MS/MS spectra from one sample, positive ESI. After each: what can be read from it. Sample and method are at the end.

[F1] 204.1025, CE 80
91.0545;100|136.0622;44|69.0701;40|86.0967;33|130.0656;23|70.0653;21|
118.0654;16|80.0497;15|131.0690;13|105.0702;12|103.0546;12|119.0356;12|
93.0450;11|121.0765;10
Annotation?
Ion formula probably C12H14NO2+. Confidence 0.75.
Peak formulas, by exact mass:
m/z 69.0701 C5H9+ (C7H5NO2 lost)
m/z 70.0653 C4H8N+ (C8H6O2 lost)
m/z 80.0497 C5H6N+ (C7H8O2 lost)
m/z 91.0545 C7H7+ (C5H7NO2 lost)
m/z 103.0546 C8H7+ (C4H7NO2 lost)
m/z 105.0702 C8H9+ (C4H5NO2 lost)
m/z 118.0654 C8H8N+ (C4H6O2 lost)
m/z 130.0656 C9H8N+ (C3H6O2 lost)

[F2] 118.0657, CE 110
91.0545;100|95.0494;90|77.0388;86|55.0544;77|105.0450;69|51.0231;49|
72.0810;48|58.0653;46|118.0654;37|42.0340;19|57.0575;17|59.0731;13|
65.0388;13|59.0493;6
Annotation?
Ion formula C8H8N+; adduct and structure open.

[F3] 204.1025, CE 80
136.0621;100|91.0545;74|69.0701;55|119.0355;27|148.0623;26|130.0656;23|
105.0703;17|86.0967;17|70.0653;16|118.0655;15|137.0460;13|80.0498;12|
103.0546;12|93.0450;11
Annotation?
C12H14NO2+; most likely C12H13NO2 as [M+H]+. No structure assigned. A better scan would help confirm this. Confidence 0.70.
Peak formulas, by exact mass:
m/z 69.0701 C5H9+ (C7H5NO2 lost)
m/z 70.0653 C4H8N+ (C8H6O2 lost)
m/z 80.0498 C5H6N+ (C7H8O2 lost)
m/z 91.0545 C7H7+ (C5H7NO2 lost)
m/z 103.0546 C8H7+ (C4H7NO2 lost)
m/z 105.0703 C8H9+ (C4H5NO2 lost)
m/z 118.0655 C8H8N+ (C4H6O2 lost)
m/z 130.0656 C9H8N+ (C3H6O2 lost)

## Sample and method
Source: Bacteroides uniformis
Mass spectrometer: Thermo Orbitrap Exploris 480
Medium: tryptic soy broth
Strain: strain F2
Material: culture supernatant
Sample: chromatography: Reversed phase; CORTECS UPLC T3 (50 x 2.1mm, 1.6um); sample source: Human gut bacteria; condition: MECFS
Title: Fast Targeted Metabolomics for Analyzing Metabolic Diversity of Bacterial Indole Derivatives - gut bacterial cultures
